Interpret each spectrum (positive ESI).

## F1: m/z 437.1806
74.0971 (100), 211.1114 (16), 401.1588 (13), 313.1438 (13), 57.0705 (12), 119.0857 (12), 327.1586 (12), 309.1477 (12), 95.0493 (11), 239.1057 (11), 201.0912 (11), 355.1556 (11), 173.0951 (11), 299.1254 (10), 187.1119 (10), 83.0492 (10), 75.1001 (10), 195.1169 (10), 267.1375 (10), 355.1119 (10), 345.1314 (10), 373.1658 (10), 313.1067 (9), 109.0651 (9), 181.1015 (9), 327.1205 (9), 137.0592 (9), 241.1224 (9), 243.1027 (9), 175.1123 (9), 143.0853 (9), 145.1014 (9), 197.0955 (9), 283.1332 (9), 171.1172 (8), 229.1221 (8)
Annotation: Best ion formula, uncertain: C22H29O9+. tR 288 s.

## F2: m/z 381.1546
74.0970 (100), 317.1375 (31), 271.1327 (27), 229.1229 (27, C15H17O2+), 171.1168 (26, C13H15+), 345.1314 (25), 299.1269 (23), 215.1061 (22), 257.1170 (21), 157.1011 (20, C12H13+), 381.1554 (20, C19H25O8+ (precursor)), 159.0805 (19, C11H11O+), 275.1277 (19, C16H19O4+), 83.0495 (18, C5H7O+), 159.1163 (18, C12H15+), 243.1373 (17), 289.1425 (17), 185.1319 (17), 161.0959 (17, C11H13O+), 199.1115 (17, C14H15O+), 203.1059 (17), 57.0705 (16, C4H9+), 75.1001 (16), 243.1003 (16), 119.0852 (16, C9H11+), 145.1007 (15, C11H13+), 187.1113 (15), 213.1270 (15), 147.0795 (14), 109.0649 (14, C7H9O+), 149.0964 (14, C10H13O+), 191.1064 (14, C12H15O2+), 321.1351 (14, C17H21O6+ (C2H4O2 lost)), 171.0799 (14), 177.0913 (14, C11H13O2+), 183.1168 (14, C14H15+)
Annotation: C19H25O8+; most likely C19H24O8 as [M+H]+. No structure assigned. This scan alone may not settle the call. Estimated probability 0.89. tR 281 s.

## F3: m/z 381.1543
74.0971 (100), 218.2025 (42), 317.1379 (40), 271.1327 (32), 289.1434 (31, C17H21O4+ (C2H4O4 lost)), 257.1167 (30), 173.0957 (28, C12H13O+), 363.1442 (28, C19H23O7+ (H2O lost)), 335.1510 (28, C18H23O6+ (CH2O2 lost)), 215.1067 (28, C14H15O2+), 345.1343 (25, C19H21O6+ (2 H2O lost)), 229.1216 (25), 157.1005 (24), 107.0856 (24, C8H11+), 243.1373 (24), 213.1266 (23), 171.1165 (22, C13H15+), 187.1115 (22, C13H15O+), 159.0802 (21, C11H11O+), 303.1229 (21, C17H19O5+ (C2H6O3 lost)), 173.1326 (19, C13H17+), 57.0705 (19, C4H9+), 119.0857 (19, C9H11+), 185.0957 (19), 201.1274 (18, C14H17O+), 299.1272 (18), 211.1106 (18), 109.0650 (18, C7H9O+), 147.0801 (18, C10H11O+), 145.1012 (18, C11H13+), 121.0647 (17, C8H9O+), 177.0914 (17, C11H13O2+), 273.1497 (17, C17H21O3+), 185.1329 (16, C14H17+), 189.0905 (16), 83.0496 (16, C5H7O+)
Annotation: C19H25O8+; most likely C19H24O8 as [M+H]+. No structure assigned. Estimated probability 0.94. tR 286 s.

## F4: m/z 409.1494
74.0971 (100), 217.9491 (28), 409.1476 (21, C20H25O9+ (precursor)), 391.1420 (18), 299.1268 (18), 257.1176 (17, C16H17O3+), 317.1389 (17, C18H21O5+ (C2H4O4 lost)), 345.1335 (17, C19H21O6+ (CH2O2 + H2O lost)), 215.1061 (15), 201.0908 (15, C13H13O2+), 119.0856 (15, C9H11+), 109.0651 (15, C7H9O+), 327.1219 (14), 75.1005 (14), 227.1066 (14, C15H15O2+), 285.1124 (14, C17H17O4+), 199.1116 (14, C14H15O+), 133.1014 (13, C10H13+), 229.1230 (13, C15H17O2+), 303.1218 (13), 57.0706 (13, C4H9+), 231.1018 (13, C14H15O3+), 161.0961 (13, C11H13O+), 177.0910 (13, C11H13O2+), 225.1276 (13, C16H17O+), 219.1005 (12), 241.1234 (12, C16H17O2+), 373.1283 (12, C20H21O7+ (2 H2O lost)), 239.1071 (12, C16H15O2+), 105.0702 (12, C8H9+), 171.1168 (12, C13H15+), 95.0495 (12, C6H7O+), 213.0918 (12, C14H13O2+), 243.1009 (11), 147.0813 (11, C10H11O+), 173.0961 (11, C12H13O+)
Annotation: C20H25O9+; most likely C20H24O9 as [M+H]+. No structure assigned. Estimated probability 0.92. tR 279 s.
Chance of each structure for C20H24O9 [M+H]+: Eurycomanone, C=C1C(O)C2(O)OCC34C(CC5C(C)=CC(=O)C(O)C5(C)C23)OC(=O)C(O)C14O: 20%; CC1=CC(=O)C(O)C2(C)C1CC1OC(=O)C(O)C3(O)C(C)C4(O)C(=O)OCC13C42: 11%; CC1C(=O)OC2C(O)C34C5CC(C(C)(C)C)C36CC(=O)OC6OC4(C(=O)O5)C12O: 7%; CC1C(=O)OC2CC34C5OC(=O)C3(OC3OC(=O)C(O)C34C(C(C)(C)C)C5O)C21: 4%; other: 58%

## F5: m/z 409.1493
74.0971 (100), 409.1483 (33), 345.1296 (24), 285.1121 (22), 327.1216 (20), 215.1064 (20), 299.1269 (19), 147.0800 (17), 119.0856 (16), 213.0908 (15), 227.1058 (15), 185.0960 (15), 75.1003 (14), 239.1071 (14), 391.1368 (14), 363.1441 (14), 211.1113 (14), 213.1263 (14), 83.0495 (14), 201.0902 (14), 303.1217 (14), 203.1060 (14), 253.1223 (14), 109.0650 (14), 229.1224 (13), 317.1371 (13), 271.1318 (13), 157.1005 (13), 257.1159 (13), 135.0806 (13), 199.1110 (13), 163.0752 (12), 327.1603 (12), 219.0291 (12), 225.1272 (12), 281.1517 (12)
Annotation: Best ion formula, uncertain: C20H25O9+. This scan alone may not settle the call. tR 272 s.

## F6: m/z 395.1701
74.0971 (100), 151.0756 (37, C9H11O2+), 313.1439 (29, C19H21O4+ (CH6O4 lost)), 285.1489 (29, C18H21O3+), 331.1548 (26, C19H23O5+ (CH2O2 + H2O lost)), 173.0961 (26, C12H13O+), 359.1490 (25, C20H23O6+ (2 H2O lost)), 171.1171 (24, C13H15+), 201.0912 (23, C13H13O2+), 215.1068 (23, C14H15O2+), 395.1739 (23, C20H27O8+ (precursor)), 377.1596 (22, C20H25O7+ (H2O lost)), 187.1115 (21, C13H15O+), 109.0651 (21, C7H9O+), 317.1387 (21, C18H21O5+ (C2H6O3 lost)), 157.1013 (21, C12H13+), 257.1169 (20), 253.1217 (20), 159.0809 (20, C11H11O+), 271.1317 (20), 303.1608 (20, C18H23O4+ (C2H4O4 lost)), 119.0862 (19, C9H11+), 57.0706 (19, C4H9+), 83.0498 (18, C5H7O+), 267.1370 (18), 185.0967 (18, C13H13O+), 225.1273 (18, C16H17O+), 197.1328 (18, C15H17+), 231.1019 (18, C14H15O3+), 217.1219 (18), 199.1118 (18, C14H15O+), 243.1380 (17, C16H19O2+), 213.1276 (17, C15H17O+), 161.0958 (17, C11H13O+), 159.1165 (16, C12H15+), 135.0803 (16, C9H11O+)
Annotation: C20H27O8+; most likely C20H26O8 as [M+H]+. No structure assigned. Estimated probability 0.88. tR 297 s.

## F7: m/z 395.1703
74.0971 (100), 313.1425 (26), 218.8112 (25), 257.1172 (24, C16H17O3+), 331.1570 (24), 285.1490 (21, C18H21O3+), 201.0910 (21, C13H13O2+), 229.1229 (20, C15H17O2+), 243.1019 (19, C15H15O3+), 215.1073 (19, C14H15O2+), 157.1019 (18, C12H13+), 173.0961 (18, C12H13O+), 187.1120 (18, C13H15O+), 189.0909 (18, C12H13O2+), 285.1123 (17, C17H17O4+), 271.1325 (17), 199.1118 (17, C14H15O+), 243.1378 (16, C16H19O2+), 171.1171 (16, C13H15+), 213.1273 (15, C15H17O+), 299.1288 (15, C18H19O4+ (C2H8O4 lost)), 289.1084 (15, C16H17O5+), 175.1117 (15, C12H15O+), 161.0964 (14, C11H13O+), 135.0806 (14, C9H11O+), 183.1171 (14, C14H15+), 169.1015 (14, C13H13+), 133.1016 (14, C10H13+), 109.0651 (14, C7H9O+), 267.1377 (14), 303.1223 (13), 175.0757 (13, C11H11O2+), 159.1172 (13, C12H15+), 211.1119 (13, C15H15O+), 107.0859 (13, C8H11+), 83.0496 (13, C5H7O+)
Annotation: C20H27O8+; most likely C20H26O8 as [M+H]+. No structure assigned. Estimated probability 0.94. tR 280 s.

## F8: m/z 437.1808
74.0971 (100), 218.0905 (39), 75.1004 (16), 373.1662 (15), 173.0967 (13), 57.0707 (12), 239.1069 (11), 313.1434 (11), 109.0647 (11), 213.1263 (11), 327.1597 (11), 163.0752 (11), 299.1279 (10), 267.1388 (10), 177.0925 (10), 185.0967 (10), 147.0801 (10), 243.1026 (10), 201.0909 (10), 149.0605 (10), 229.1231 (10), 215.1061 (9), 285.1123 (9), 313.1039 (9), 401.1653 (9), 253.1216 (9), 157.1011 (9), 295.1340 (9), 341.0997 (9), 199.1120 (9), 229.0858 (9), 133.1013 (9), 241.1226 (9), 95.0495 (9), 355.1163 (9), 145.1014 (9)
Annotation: Best ion formula, uncertain: C22H29O9+. This scan alone may not settle the call. Much of the strong signal is not assigned to this ion. tR 282 s.

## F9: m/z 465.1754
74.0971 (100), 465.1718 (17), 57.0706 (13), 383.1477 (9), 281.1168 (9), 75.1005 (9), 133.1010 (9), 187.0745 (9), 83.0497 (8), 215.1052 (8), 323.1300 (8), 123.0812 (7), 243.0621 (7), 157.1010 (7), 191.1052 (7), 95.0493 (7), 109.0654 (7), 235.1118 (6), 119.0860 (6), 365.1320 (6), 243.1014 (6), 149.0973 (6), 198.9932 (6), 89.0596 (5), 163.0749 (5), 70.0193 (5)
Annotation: Low-mass fragments fit 123.0812 C8H11O+, 119.0860 C9H11+, 109.0654 C7H9O+, 95.0493 C6H7O+, 89.0596 C4H9O2+, 83.0497 C5H7O+, 74.0971 C4H12N+. No formula scored well. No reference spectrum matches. tR 279 s.

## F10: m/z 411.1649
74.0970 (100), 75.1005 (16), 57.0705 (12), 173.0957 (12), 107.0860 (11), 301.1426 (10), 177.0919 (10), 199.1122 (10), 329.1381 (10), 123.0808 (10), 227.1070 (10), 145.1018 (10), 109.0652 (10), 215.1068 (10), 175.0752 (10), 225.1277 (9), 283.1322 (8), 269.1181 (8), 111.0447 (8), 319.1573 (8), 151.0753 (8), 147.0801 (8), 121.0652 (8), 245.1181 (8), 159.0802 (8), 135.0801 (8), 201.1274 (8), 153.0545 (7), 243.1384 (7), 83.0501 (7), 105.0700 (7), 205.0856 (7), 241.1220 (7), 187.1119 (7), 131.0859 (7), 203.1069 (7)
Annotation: C20H27O9+; most likely C20H26O9 as [M+H]+. No structure assigned. Much of the strong signal is not assigned to this ion. tR 296 s.

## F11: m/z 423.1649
74.0971 (100), 239.1070 (18, C16H15O2+), 423.1702 (18, C21H27O9+ (precursor)), 253.1222 (18, C17H17O2+), 299.1282 (15, C18H19O4+), 317.1383 (15), 83.0498 (14, C5H7O+), 313.1435 (13, C19H21O4+), 285.1114 (13), 387.1433 (13), 377.1644 (12), 225.1276 (12, C16H17O+), 201.0906 (12), 161.0962 (12, C11H13O+), 211.1120 (12, C15H15O+), 123.0808 (12, C8H11O+), 267.1376 (12), 327.1235 (12, C19H19O5+ (C2H8O4 lost)), 359.1494 (12, C20H23O6+ (CH2O2 + H2O lost)), 405.1552 (11, C21H25O8+ (H2O lost)), 159.0802 (11, C11H11O+), 297.1490 (11, C19H21O3+), 241.1222 (11, C16H17O2+), 107.0861 (10, C8H11+), 147.0805 (10, C10H11O+), 341.1373 (10), 111.0444 (10, C6H7O2+), 173.0959 (10, C12H13O+), 271.1297 (10), 225.0908 (10, C15H13O2+), 171.1169 (10, C13H15+), 281.1171 (9, C18H17O3+), 109.0652 (9, C7H9O+), 175.0758 (9, C11H11O2+), 215.1063 (9, C14H15O2+), 169.1010 (9, C13H13+)
Annotation: C21H27O9+; most likely C21H26O9 as [M+H]+. No structure assigned. Estimated probability 0.84. tR 275 s.

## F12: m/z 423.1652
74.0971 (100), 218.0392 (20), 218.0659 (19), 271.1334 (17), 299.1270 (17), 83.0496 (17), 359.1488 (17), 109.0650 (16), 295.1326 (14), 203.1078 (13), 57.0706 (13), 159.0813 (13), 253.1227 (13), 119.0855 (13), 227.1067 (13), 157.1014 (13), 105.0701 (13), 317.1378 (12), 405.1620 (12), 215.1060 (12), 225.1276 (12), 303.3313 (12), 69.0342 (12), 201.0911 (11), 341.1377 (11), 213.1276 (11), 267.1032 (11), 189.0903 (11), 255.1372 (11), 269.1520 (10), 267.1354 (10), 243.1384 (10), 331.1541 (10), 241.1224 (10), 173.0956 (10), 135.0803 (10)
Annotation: Ion formula C21H27O9+; adduct and structure open. This scan alone may not settle the call. tR 292 s.

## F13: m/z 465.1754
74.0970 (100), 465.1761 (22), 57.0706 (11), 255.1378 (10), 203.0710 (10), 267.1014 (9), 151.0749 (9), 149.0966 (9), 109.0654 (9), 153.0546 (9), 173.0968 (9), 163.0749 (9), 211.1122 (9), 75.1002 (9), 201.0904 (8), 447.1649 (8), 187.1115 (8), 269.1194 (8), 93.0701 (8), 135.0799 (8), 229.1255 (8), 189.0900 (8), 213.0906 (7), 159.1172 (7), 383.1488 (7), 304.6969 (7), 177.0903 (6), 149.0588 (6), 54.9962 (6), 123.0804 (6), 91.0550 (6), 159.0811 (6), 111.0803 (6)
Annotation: Low-mass fragments fit 159.1172 C12H15+, 149.0966 C10H13O+, 123.0804 C8H11O+, 109.0654 C7H9O+, 93.0701 C7H9+, 91.0550 C7H7+, 74.0970 C4H12N+. No formula scored well. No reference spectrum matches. tR 285 s.

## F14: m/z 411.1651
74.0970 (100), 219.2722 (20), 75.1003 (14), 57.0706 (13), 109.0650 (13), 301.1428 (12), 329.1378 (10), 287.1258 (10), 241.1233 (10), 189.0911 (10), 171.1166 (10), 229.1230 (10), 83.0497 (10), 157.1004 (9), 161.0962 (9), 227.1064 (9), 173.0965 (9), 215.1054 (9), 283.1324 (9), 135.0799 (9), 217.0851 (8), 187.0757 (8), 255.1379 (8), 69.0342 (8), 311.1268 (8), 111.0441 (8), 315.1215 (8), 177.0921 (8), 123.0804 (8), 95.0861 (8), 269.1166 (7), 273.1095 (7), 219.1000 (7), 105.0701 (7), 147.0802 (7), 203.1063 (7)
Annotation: C20H27O9+; most likely C20H26O9 as [M+H]+. No structure assigned. Much of the strong signal is not assigned to this ion. tR 285 s.

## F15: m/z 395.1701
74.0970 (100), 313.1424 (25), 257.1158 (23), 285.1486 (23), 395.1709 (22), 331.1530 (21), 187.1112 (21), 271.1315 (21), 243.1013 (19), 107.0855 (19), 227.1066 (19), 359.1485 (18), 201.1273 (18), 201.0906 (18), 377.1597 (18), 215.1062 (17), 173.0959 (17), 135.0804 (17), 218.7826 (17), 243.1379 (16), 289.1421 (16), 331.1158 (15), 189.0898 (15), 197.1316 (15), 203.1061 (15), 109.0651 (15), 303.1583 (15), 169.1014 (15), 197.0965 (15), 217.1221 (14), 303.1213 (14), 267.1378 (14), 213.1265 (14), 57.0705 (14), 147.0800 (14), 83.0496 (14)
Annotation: Ion formula C20H27O8+; adduct and structure open. This scan alone may not settle the call. tR 285 s.

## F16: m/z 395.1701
74.0970 (100), 331.1544 (25, C19H23O5+ (CH2O2 + H2O lost)), 285.1489 (24, C18H21O3+), 359.1490 (22, C20H23O6+ (2 H2O lost)), 215.1062 (21), 173.0963 (19, C12H13O+), 185.0959 (19, C13H13O+), 157.1014 (18, C12H13+), 145.1012 (18, C11H13+), 171.1169 (18, C13H15+), 203.1071 (17, C13H15O2+), 227.1059 (17), 243.1022 (17, C15H15O3+), 201.0916 (17, C13H13O2+), 317.1407 (17), 229.1221 (17, C15H17O2+), 313.1435 (17, C19H21O4+ (CH6O4 lost)), 243.1376 (17), 199.1123 (16, C14H15O+), 271.1317 (16), 147.0807 (16, C10H11O+), 331.1153 (16), 377.1661 (16), 303.1226 (16), 123.0809 (15, C8H11O+), 257.1174 (15, C16H17O3+), 83.0498 (15, C5H7O+), 211.1119 (15, C15H15O+), 107.0857 (15, C8H11+), 229.0875 (15, C14H13O3+), 267.1379 (15, C18H19O2+), 241.1224 (14, C16H17O2+), 187.1119 (14, C13H15O+), 245.1175 (14, C15H17O3+), 289.1073 (14, C16H17O5+), 109.0651 (14, C7H9O+)
Annotation: C20H27O8+; most likely C20H26O8 as [M+H]+. No structure assigned. Estimated probability 0.96. tR 274 s.
Chance of each structure for C20H26O8 [M+H]+: Glaucarubolone, CC1=CC(=O)C(O)C2(C)C1CC1OC(=O)C(O)C3C(C)C(O)C4(O)OCC13C42: 10%; other: 90%

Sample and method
Source given for the study: environmental samples
Acquired on: Q Exactive
Method: LC-MS/MS positive mode, Q Exactive
Setting: CTD cast seawater
Material: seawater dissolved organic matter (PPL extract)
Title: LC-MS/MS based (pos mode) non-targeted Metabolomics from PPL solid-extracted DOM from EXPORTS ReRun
